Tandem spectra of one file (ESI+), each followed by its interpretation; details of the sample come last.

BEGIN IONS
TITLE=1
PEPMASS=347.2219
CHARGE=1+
255.1379 999
315.1591 779
347.2219 690 C21H31O4+ (precursor)
213.1273 664 C15H17O+ (C6H14O3 lost)
315.1954 662 C20H27O3+ (CH4O lost)
287.1640 627 C18H23O3+ (C3H8O lost)
227.1432 616 C16H19O+ (C5H12O3 lost)
171.1167 596 C13H15+ (C8H16O4 lost)
107.0857 595 C8H11+
119.0856 566 C9H11+
329.2110 563 C21H29O3+ (H2O lost)
157.1011 546 C12H13+ (C9H18O4 lost)
269.1537 520 C18H21O2+ (C3H10O2 lost)
121.1013 504 C9H13+
95.0860 491 C7H11+
185.1328 488 C14H17+ (C7H14O4 lost)
109.1014 453 C8H13+
297.1849 436 C20H25O2+ (CH6O2 lost)
81.0705 430 C6H9+
159.1171 426 C12H15+ (C9H16O4 lost)
133.1011 411 C10H13+
145.1013 407 C11H13+
195.1169 394
209.1326 386
237.1280 384
173.0960 374
241.1229 373
273.1482 371 C17H21O3+ (C4H10O lost)
199.1114 361 C14H15O+ (C7H16O3 lost)
197.1331 352 C15H17+ (C6H14O4 lost)
217.1226 349 C14H17O2+ (C7H14O2 lost)
187.1117 346 C13H15O+ (C8H16O3 lost)
105.0703 345 C8H9+
143.0861 340 C11H11+
199.1481 339 C15H19+ (C6H12O4 lost)
93.0702 332 C7H9+
END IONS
Ion formula C21H31O4+; adduct and structure open. Eluted at 10.1 min.

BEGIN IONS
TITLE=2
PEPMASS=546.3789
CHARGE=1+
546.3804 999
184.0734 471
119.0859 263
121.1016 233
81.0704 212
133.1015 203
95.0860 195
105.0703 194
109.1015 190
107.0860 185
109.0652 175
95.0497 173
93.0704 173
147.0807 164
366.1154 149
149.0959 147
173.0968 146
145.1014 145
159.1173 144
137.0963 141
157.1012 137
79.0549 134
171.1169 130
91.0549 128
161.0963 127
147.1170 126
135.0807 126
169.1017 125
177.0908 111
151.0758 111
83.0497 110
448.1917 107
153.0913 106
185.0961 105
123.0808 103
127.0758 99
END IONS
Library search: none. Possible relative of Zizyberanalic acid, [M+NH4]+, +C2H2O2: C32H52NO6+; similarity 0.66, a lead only. Ranked ion formulas (unconfirmed): C32H52NO6+ (96% of fragment height). Under C32H52NO6+: main product ions: 185.0961 C13H13O+, 177.0908 C11H13O2+, 171.1169 C13H15+, 169.1017 C13H13+, 161.0963 C11H13O+, 159.1173 C12H15+, 157.1012 C12H13+, 153.0913 C9H13O2+, 151.0758 C9H11O2+, 149.0959 C10H13O+, 147.1170 C11H15+, 147.0807 C10H11O+, 145.1014 C11H13+, 137.0963 C9H13O+, 135.0807 C9H11O+, 133.1015 C10H13+, 127.0758 C7H11O2+, 123.0808 C8H11O+, 121.1016 C9H13+, 119.0859 C9H11+, 109.1015 C8H13+, 109.0652 C7H9O+, 107.0860 C8H11+, 105.0703 C8H9+, 95.0860 C7H11+, 95.0497 C6H7O+, 93.0704 C7H9+, 91.0549 C7H7+, 83.0497 C5H7O+, 81.0704 C6H9+, 79.0549 C6H7+. Eluted at 10.1 min.

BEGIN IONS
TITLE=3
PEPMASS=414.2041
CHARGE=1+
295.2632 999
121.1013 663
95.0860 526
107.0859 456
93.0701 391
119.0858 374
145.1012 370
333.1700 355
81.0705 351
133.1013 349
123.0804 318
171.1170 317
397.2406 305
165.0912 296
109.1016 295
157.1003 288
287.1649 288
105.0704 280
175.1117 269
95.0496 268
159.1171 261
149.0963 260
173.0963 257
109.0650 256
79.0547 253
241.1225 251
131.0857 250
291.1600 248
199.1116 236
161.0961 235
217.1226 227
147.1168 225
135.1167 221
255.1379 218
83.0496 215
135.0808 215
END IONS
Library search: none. No formula scored well. Fragments with one fitting formula: 171.1170 C13H15+, 159.1171 C12H15+, 149.0963 C10H13O+, 147.1168 C11H15+, 145.1012 C11H13+, 135.1167 C10H15+, 135.0808 C9H11O+, 133.1013 C10H13+, 131.0857 C10H11+, 123.0804 C8H11O+, 121.1013 C9H13+, 119.0858 C9H11+, 109.1016 C8H13+, 109.0650 C7H9O+, 107.0859 C8H11+, 105.0704 C8H9+, 95.0860 C7H11+, 95.0496 C6H7O+, 93.0701 C7H9+, 83.0496 C5H7O+, 81.0705 C6H9+, 79.0547 C6H7+. Eluted at 10.2 min.

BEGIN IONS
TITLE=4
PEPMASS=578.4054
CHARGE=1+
578.4055 999 C33H56NO7+ (precursor)
518.3839 110 C31H52NO5+ (C2H4O2 lost)
500.3734 104 C31H50NO4+ (C2H6O3 lost)
560.3926 100
156.1020 82 C8H14NO2+
95.0860 77 C7H11+
107.0859 59 C8H11+
294.2068 56 C17H28NO3+
220.1693 55 C14H22NO+
119.0856 52 C9H11+
81.0705 51 C6H9+
93.0704 50 C7H9+
133.1013 50 C10H13+
121.1013 50 C9H13+
280.1916 44 C16H26NO3+
426.3381 43 C28H44NO2+ (C5H12O5 lost)
82.0658 42 C5H8N+
147.1171 38 C11H15+
110.0969 37 C7H12N+
109.1015 36 C8H13+
320.2262 36
486.3582 33 C30H48NO4+ (C3H8O3 lost)
138.0917 32 C8H12NO+
338.2378 32
159.1167 30 C12H15+
157.1013 30 C12H13+
192.1743 29 C13H22N+
124.1121 29 C8H14N+
105.0704 28 C8H9+
482.3631 27 C31H48NO3+ (C2H8O4 lost)
145.1016 26 C11H13+
113.0967 25 C7H13O+
161.1331 25 C12H17+
123.0810 25 C8H11O+
151.1119 25 C10H15O+
131.0858 24 C10H11+
END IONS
Best ion formula, uncertain: C33H56NO7+. Eluted at 10.4 min.

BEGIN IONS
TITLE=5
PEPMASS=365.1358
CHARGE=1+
143.1067 999 C8H15O2+
144.1101 732
365.1359 443 C20H22NaO5+ (precursor)
243.0991 23
END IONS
Likely formula C20H22O5 ([M+Na]+, ion C20H22NaO5+). A better scan would help confirm this. Eluted at 10.4 min.

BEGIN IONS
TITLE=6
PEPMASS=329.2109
297.1843 999
329.2110 632 C21H29O3+ (precursor)
269.1539 194 C18H21O2+ (C3H8O lost)
251.1793 166 C19H23+ (C2H6O3 lost)
297.1490 146
269.1900 143 C19H25O+ (C2H4O2 lost)
209.1323 138 C16H17+ (C5H12O3 lost)
119.0858 137 C9H11+
95.0860 132 C7H11+
159.1167 132 C12H15+ (C9H14O3 lost)
253.1950 132 C19H25+ (C2H4O3 lost)
299.2006 127 C20H27O2+ (CH2O lost)
133.1012 123 C10H13+ (C11H16O3 lost)
109.1015 113 C8H13+
311.2006 111 C21H27O2+ (H2O lost)
157.1011 105 C12H13+ (C9H16O3 lost)
145.1015 105 C11H13+ (C10H16O3 lost)
171.1170 102 C13H15+ (C8H14O3 lost)
107.0859 97 C8H11+
241.1225 95 C16H17O2+ (C5H12O lost)
255.1373 94
279.1748 94 C20H23O+ (CH6O2 lost)
121.1014 93 C9H13+
195.1172 90 C15H15+ (C6H14O3 lost)
213.1277 90 C15H17O+ (C6H12O2 lost)
237.1277 89
93.0705 84 C7H9+
173.1320 83 C13H17+ (C8H12O3 lost)
105.0700 83 C8H9+
227.1431 83 C16H19O+ (C5H10O2 lost)
197.1326 82 C15H17+ (C6H12O3 lost)
255.1738 82
268.2635 78
81.0704 77 C6H9+
131.0855 70 C10H11+ (C11H18O3 lost)
147.1169 68 C11H15+ (C10H14O3 lost)
END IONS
Ion formula C21H29O3+; adduct and structure open. Eluted at 10.4 min.

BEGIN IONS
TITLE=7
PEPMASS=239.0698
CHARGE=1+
91.0548 999 C7H7+ (C8H4O3 lost)
197.1324 112
95.0860 102
183.1164 81
109.1017 73
119.0858 71
81.0703 71
169.1011 66
155.0848 62 C12H11+ (C3O3 lost)
133.1014 58
147.1168 52
105.0702 51
221.1539 50
165.0908 46
123.1172 44
113.0599 43
123.0804 41
121.1012 40
165.1274 38
83.0861 38
93.0702 37
196.1249 34
211.1481 33
179.1063 33
107.0859 33
189.1632 30
97.1016 30
161.0961 28
195.1162 28
221.1334 27
137.0961 26
193.1227 25
207.1375 23
85.0652 23
147.0808 23
224.1562 22
END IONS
Tentatively Monobenzyl phthalate, O=C(O)c1ccccc1C(=O)OCc1ccccc1 or a related isomer (C15H12O4, [M+H-H2O]+). Eluted at 10.5 min.

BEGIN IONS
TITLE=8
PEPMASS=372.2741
283.2628 999 C18H35O2+ (C2H3NO3 lost)
295.1698 503
263.1429 390
95.0860 370 C7H11+
109.1014 347 C8H13+
81.0704 294 C6H9+
121.1015 294 C9H13+
273.1837 280
323.1646 270
305.2146 261
281.1529 242
267.1389 228
135.1172 219 C10H15+
105.0703 211 C8H9+
86.0606 194 C4H8NO+
255.1748 193 C18H23O+ (C2H15NO4 lost)
133.1015 183 C10H13+
285.1255 180
107.0859 179 C8H11+
99.0810 171 C6H11O+
235.1483 166
123.1173 164 C9H15+
147.1169 160 C11H15+
145.1016 158 C11H13+
119.0858 156 C9H11+
93.0704 152 C7H9+
287.2004 149 C19H27O2+ (CH11NO3 lost)
157.1014 143 C12H13+
291.1386 138
221.1335 134
291.1936 131
137.0963 130 C9H13O+
237.1643 125
193.1234 125 C12H17O2+ (C8H21NO3 lost)
267.1739 124
175.1120 123 C12H15O+ (C8H23NO4 lost)
END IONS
Best ion formula, uncertain: C20H38NO5+. Eluted at 10.6 min.

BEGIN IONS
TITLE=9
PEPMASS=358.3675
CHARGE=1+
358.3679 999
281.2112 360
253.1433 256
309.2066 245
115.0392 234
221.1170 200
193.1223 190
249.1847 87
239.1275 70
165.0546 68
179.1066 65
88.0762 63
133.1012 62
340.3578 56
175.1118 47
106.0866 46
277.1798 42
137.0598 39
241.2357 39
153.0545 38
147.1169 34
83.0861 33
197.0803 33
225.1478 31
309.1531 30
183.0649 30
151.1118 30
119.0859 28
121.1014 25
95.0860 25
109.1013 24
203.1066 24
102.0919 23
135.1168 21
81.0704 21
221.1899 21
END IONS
Likely formula C22H44O2 ([M+NH4]+, ion C22H48NO2+). Much of the strong signal is not assigned to this ion. Eluted at 10.6 min.

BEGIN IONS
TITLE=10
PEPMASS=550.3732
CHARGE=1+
265.1797 999 C16H25O3+
135.0805 766 C9H11O+
173.0961 131
309.2061 103 C18H29O4+
131.1068 99 C7H15O2+
75.0447 70 C3H7O2+
175.1119 50 C12H15O+
107.0495 41 C7H7O+
253.1426 38
191.1068 34
209.1166 26
235.1329 21
END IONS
[M+NH4]+ of C31H48O7; best candidate, uncertain: CCCCOCCOCC(O)COc1ccc(C(C)(C)c2ccc(OCC(O)COCCCC)cc2)cc1. Likely class: Benzene and substituted derivatives. Eluted at 10.6 min.
Possible structures for C31H48O7 [M+NH4]+ (probability): 65% CCCCOCCOCC(O)COc1ccc(C(C)(C)c2ccc(OCC(O)COCCCC)cc2)cc1; 3% CC(C)COCCOCC(O)COc1ccc(C(C)(C)c2ccc(OCC(O)COCC(C)C)cc2)cc1 (in silico); 32% none of these

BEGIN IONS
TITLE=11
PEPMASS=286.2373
104.0710 999 C4H10NO2+ (C12H22O lost)
269.2472 478
95.0860 235 C7H11+ (C9H21NO3 lost)
81.0703 155 C6H9+
109.1016 118 C8H13+ (C8H19NO3 lost)
123.1168 96 C9H15+ (C7H17NO3 lost)
83.0859 65 C6H11+
212.1512 60
268.2659 58
198.1363 56
233.2272 52
97.1018 52 C7H13+ (C9H19NO3 lost)
165.0901 43
107.0860 41 C8H11+ (C8H21NO3 lost)
254.7626 40
93.0701 39
121.1012 39
226.1649 35
161.0632 35
85.1016 35
93.0252 32
83.0668 31
END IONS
Likely formula C16H31NO3 ([M+H]+, ion C16H32NO3+). Eluted at 10.7 min.

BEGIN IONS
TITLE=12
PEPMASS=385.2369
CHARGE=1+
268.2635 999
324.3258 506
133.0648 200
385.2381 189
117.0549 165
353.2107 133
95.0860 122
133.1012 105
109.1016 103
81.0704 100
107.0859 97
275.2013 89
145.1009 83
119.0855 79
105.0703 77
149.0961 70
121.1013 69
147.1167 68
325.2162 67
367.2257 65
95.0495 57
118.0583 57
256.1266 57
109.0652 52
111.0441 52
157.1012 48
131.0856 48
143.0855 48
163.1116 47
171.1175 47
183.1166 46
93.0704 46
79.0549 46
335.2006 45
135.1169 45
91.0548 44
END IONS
Best ion formula, uncertain: C24H33O4+. Eluted at 10.8 min.

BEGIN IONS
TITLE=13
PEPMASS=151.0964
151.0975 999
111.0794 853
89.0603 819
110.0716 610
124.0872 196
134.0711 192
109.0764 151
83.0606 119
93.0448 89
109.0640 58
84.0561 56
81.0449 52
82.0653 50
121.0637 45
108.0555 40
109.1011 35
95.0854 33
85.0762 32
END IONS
Ion formula C6H15O4+; adduct and structure open. May be an in-source fragment. Eluted at 10.9 min.

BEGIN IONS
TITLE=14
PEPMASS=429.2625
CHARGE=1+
429.2609 999 C26H37O5+ (precursor)
411.2501 486
95.0861 283 C7H11+
81.0704 274 C6H9+
133.1013 250 C10H13+
135.1169 225 C10H15+
121.1017 218 C9H13+
107.0859 215 C8H11+
109.1015 205 C8H13+
119.0857 180 C9H11+
379.2263 167 C25H31O3+ (CH6O2 lost)
393.2408 166
145.1011 150 C11H13+
269.1537 149 C18H21O2+ (C8H16O3 lost)
171.1170 147 C13H15+
397.2353 146
159.1170 145 C12H15+
105.0704 117 C8H9+
173.1322 117 C13H17+
93.0706 114 C7H9+
185.1324 114 C14H17+
157.1013 112 C12H13+
213.1646 111 C16H21+
333.2190 110
197.1321 110 C15H17+
213.1273 109 C15H17O+
337.2169 109 C23H29O2+ (C3H8O3 lost)
209.1325 106 C16H17+
351.2321 105 C24H31O2+ (C2H6O3 lost)
175.1122 103 C12H15O+
91.0548 103 C7H7+
173.0955 98
199.1477 95 C15H19+
123.0810 94 C8H11O+
189.1275 94 C13H17O+
137.0962 94 C9H13O+
END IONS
Ion formula C26H37O5+; adduct and structure open. Eluted at 10.9 min.

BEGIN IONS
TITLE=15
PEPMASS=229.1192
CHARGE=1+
147.0667 999 C7H7N4+ (C4H6N2 lost)
188.1060 589 C10H12N4+•
229.1192 504 C11H13N6+ (precursor)
106.0404 354 C5H4N3+ (C6H9N3 lost)
188.0925 352 C9H10N5+ (C2H3N lost)
187.0976 306 C10H11N4+ (CH2N2 lost)
161.0817 145 C8H9N4+ (C3H4N2 lost)
147.0790 132 C8H9N3+•
122.0714 91 C6H8N3+ (C5H5N3 lost)
206.1020 87
120.0557 83 C6H6N3+ (C5H7N3 lost)
149.0827 83 C7H9N4+ (C4H4N2 lost)
146.0719 81 C8H8N3+ (C3H5N3 lost)
202.1084 80 C10H12N5+ (HCN lost)
189.1006 64
81.0453 62 C4H5N2+ (C7H8N4 lost)
212.0931 61 C11H10N5+ (NH3 lost)
134.0712 60 C7H8N3+ (C4H5N3 lost)
107.0606 46 C6H7N2+ (C5H6N4 lost)
135.0668 43 C6H7N4+ (C5H6N2 lost)
95.0608 42 C5H7N2+ (C6H6N4 lost)
148.0746 41
173.0823 39
110.0717 36
93.0454 36
163.0977 35
175.0985 34
160.0871 32
151.0389 32
95.0860 32
169.0998 30
186.0771 30
119.0604 30
123.0666 29
136.0870 29
97.0764 28
END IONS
Best ion formula, uncertain: C11H13N6+. Eluted at 11.2 min.

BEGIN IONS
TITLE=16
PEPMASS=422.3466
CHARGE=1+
89.0603 999
117.0549 839 C5H9O3+
391.3418 463
133.0861 424
195.1231 422 C8H19O5+
85.1018 162 C6H13+
223.1174 120 C9H19O6+ (C13H29N lost)
151.0963 91 C6H15O4+
177.1122 87
405.3575 85
87.0446 74 C4H7O2+
163.0964 68 C7H15O4+
83.0859 53 C6H11+
107.0707 42 C4H11O3+
191.0936 40
301.9694 40
149.1235 34
95.0866 33
111.1182 32
138.8784 31
194.1017 30
91.1117 29
END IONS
Likely formula C22H44O6 ([M+NH4]+, ion C22H48NO6+). Eluted at 11.3 min.
Possible structures for C22H44O6 [M+NH4]+ (probability): 23% methyl 2-[2-[2-(2-tridecoxyethoxy)ethoxy]ethoxy]acetate, CCCCCCCCCCCCCOCCOCCOCCOCC(=O)OC; 7% 3-[2-[2-(2-tridecoxyethoxy)ethoxy]ethoxy]propanoic acid, CCCCCCCCCCCCCOCCOCCOCCOCCC(=O)O; 70% none of these

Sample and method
Source given for the study: environmental samples
MS platform: Q Exactive
Preparation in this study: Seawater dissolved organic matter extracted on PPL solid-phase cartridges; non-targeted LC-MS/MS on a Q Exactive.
Extract: PPL solid-phase extraction
Material: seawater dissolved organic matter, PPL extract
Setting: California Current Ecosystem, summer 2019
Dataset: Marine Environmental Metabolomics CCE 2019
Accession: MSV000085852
